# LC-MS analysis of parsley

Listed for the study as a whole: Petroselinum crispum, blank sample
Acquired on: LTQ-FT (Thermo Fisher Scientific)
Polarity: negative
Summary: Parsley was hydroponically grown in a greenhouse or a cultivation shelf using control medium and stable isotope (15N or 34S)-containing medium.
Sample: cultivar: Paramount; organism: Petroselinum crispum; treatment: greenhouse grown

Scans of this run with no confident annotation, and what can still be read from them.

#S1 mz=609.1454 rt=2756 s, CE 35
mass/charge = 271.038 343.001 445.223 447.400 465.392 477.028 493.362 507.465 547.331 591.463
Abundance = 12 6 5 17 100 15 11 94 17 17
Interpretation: Best ion formula, uncertain: C27H29O16-. This scan alone may not settle the call. Some main peaks are unassigned, so the spectrum may be mixed.

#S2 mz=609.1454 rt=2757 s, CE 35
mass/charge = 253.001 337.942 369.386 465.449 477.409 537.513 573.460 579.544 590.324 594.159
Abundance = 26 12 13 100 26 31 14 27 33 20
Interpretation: Ion formula C27H29O16-; adduct and structure open. Some main peaks are unassigned, so the spectrum may be mixed.

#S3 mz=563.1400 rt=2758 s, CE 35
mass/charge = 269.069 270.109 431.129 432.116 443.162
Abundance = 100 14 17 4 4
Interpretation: Best ion formula, uncertain: C26H27O14-. This scan alone may not settle the call.

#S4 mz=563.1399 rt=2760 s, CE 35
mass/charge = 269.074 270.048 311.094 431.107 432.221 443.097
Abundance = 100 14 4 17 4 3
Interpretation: Best ion formula, uncertain: C26H27O14-. This scan alone may not settle the call. Some main peaks are unassigned, so the spectrum may be mixed.

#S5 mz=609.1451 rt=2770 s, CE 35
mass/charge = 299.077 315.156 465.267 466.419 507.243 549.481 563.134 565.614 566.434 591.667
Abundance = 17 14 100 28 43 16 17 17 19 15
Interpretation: Best ion formula, uncertain: C27H29O16-. Some main peaks are unassigned, so the spectrum may be mixed.

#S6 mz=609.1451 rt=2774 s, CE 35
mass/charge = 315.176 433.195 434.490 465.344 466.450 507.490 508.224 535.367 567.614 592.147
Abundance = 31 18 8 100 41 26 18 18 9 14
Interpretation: Best ion formula, uncertain: C27H29O16-. Some main peaks are unassigned, so the spectrum may be mixed.

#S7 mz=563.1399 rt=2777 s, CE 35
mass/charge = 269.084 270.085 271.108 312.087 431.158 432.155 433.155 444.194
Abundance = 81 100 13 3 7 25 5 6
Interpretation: Best ion formula, uncertain: C26H27O14-. This scan alone may not settle the call. Some main peaks are unassigned, so the spectrum may be mixed.

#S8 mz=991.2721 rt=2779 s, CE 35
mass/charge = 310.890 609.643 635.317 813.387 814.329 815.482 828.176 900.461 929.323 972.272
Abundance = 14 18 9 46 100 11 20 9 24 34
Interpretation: Best ion formula, uncertain: C45H51O25-. This scan alone may not settle the call. Some main peaks are unassigned, so the spectrum may be mixed.

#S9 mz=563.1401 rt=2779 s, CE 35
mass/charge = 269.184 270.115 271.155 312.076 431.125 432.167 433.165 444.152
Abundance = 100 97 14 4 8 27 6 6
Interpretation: Best ion formula, uncertain: C26H27O14-. This scan alone may not settle the call. Some main peaks are unassigned, so the spectrum may be mixed.

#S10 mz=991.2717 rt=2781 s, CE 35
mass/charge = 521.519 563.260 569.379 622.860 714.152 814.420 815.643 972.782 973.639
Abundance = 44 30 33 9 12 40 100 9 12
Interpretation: Best ion formula, uncertain: C45H51O25-. Some main peaks are unassigned, so the spectrum may be mixed.

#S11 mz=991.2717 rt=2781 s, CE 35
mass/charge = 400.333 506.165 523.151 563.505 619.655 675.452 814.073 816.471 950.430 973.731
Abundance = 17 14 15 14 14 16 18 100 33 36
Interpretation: Best ion formula, uncertain: C45H51O25-. Some main peaks are unassigned, so the spectrum may be mixed.

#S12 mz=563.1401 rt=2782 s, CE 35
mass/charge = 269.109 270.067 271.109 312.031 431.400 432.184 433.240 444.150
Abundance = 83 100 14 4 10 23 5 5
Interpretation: Best ion formula, uncertain: C26H27O14-. This scan alone may not settle the call. Some main peaks are unassigned, so the spectrum may be mixed.

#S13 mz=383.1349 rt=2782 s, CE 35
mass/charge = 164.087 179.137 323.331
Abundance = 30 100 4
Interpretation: Best ion formula, uncertain: C18H23O9-. This scan alone may not settle the call. Some main peaks are unassigned, so the spectrum may be mixed.

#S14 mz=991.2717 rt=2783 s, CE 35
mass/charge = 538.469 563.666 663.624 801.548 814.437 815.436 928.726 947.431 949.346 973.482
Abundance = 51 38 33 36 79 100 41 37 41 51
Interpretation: Best ion formula, uncertain: C45H51O25-. Some main peaks are unassigned, so the spectrum may be mixed.

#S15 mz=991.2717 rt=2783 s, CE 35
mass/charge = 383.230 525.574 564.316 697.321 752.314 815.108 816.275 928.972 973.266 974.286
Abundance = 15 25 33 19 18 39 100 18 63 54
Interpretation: Best ion formula, uncertain: C45H51O25-. This scan alone may not settle the call.

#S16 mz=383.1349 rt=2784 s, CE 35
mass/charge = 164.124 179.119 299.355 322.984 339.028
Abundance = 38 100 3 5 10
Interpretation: Best ion formula, uncertain: C18H23O9-. This scan alone may not settle the call. Some main peaks are unassigned, so the spectrum may be mixed.

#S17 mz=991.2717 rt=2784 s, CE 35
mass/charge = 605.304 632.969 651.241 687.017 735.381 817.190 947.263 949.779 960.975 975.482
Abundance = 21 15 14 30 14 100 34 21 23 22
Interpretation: Best ion formula, uncertain: C45H51O25-. This scan alone may not settle the call.

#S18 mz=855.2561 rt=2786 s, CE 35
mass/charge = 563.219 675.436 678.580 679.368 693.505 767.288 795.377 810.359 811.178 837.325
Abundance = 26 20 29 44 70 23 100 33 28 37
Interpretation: Best ion formula, uncertain: C38H47O22-. Some main peaks are unassigned, so the spectrum may be mixed.

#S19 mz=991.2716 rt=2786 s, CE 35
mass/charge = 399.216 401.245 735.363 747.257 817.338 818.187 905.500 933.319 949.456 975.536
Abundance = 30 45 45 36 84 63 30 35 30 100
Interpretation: Best ion formula, uncertain: C45H51O25-. Some main peaks are unassigned, so the spectrum may be mixed.

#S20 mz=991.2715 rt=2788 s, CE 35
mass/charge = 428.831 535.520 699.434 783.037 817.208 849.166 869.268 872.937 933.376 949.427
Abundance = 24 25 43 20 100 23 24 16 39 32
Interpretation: Best ion formula, uncertain: C45H51O25-. Some main peaks are unassigned, so the spectrum may be mixed.

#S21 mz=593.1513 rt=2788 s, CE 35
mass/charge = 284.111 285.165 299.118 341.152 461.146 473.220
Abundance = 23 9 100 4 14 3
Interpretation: Best ion formula, uncertain: C27H29O15-. This scan alone may not settle the call. Some main peaks are unassigned, so the spectrum may be mixed.

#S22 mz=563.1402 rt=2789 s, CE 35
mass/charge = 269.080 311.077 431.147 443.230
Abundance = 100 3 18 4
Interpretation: Best ion formula, uncertain: C26H27O14-. This scan alone may not settle the call.

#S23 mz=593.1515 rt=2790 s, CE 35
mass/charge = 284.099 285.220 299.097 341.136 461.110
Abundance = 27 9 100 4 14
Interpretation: Best ion formula, uncertain: C27H29O15-. This scan alone may not settle the call.

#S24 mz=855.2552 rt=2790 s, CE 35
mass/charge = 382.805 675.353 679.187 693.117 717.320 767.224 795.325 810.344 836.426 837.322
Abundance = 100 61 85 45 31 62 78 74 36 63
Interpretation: Best ion formula, uncertain: C38H47O22-. Some main peaks are unassigned, so the spectrum may be mixed.

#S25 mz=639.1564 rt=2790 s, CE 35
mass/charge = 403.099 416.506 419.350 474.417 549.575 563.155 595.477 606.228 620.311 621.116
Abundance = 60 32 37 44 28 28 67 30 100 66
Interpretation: Best ion formula, uncertain: C28H31O17-. Some main peaks are unassigned, so the spectrum may be mixed.

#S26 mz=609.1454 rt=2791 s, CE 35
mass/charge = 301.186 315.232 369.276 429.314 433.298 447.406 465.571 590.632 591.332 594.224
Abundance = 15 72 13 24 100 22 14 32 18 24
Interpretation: Ion formula C27H29O16-; adduct and structure open. Some main peaks are unassigned, so the spectrum may be mixed.

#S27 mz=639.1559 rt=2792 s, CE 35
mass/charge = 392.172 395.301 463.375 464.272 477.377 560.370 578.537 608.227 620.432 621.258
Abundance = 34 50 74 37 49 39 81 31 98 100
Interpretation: Best ion formula, uncertain: C28H31O17-. Some main peaks are unassigned, so the spectrum may be mixed.

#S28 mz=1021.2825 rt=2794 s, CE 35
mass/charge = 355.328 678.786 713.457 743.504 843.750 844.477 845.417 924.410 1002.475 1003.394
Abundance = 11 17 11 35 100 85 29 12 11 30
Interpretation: Best ion formula, uncertain: C46H53O26-. This scan alone may not settle the call. Some main peaks are unassigned, so the spectrum may be mixed.

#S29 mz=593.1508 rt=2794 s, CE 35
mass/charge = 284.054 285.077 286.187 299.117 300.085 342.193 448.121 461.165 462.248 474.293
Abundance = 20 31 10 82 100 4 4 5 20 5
ann = [C12H12O8-•] [C16H13O5-] - - [C13H16O8-•] - - - - -
Interpretation: Best ion formula, uncertain: C27H29O15-. This scan alone may not settle the call. Confidence 0.69.
Candidates for C26H28O13 [M+HCOO]-, with the chance of each: COc1ccc2c(c1OC)OC1c3ccc(OC4OC(COC(=O)CC(=O)O)C(O)C(O)C4O)cc3OCC21 0.20 | none of these 0.80

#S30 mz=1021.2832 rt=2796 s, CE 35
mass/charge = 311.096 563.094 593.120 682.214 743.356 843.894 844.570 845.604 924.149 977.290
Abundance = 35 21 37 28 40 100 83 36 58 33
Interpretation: Best ion formula, uncertain: C46H53O26-. This scan alone may not settle the call. Some main peaks are unassigned, so the spectrum may be mixed.
